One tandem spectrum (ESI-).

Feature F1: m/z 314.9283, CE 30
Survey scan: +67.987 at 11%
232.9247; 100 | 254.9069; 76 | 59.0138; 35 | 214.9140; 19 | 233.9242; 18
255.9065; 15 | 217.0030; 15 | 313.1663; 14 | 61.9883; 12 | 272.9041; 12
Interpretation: Likely inorganic or metal-containing ion. This scan alone may not settle the call. RT = 10.8 min

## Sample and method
Source: Homo sapiens
Acquired on: Thermo Q Exactive Orbitrap
Preparation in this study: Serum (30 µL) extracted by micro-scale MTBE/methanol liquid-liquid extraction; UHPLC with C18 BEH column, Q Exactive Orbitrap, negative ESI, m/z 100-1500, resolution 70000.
Sample metadata: clinical group: healthy control; material: blood serum; chromatography: Reversed phase; ACQUITY UPLC BEH C18 (50 x 2.1 mm, 1.7 µm); treatment: C; sample source: Blood serum
Data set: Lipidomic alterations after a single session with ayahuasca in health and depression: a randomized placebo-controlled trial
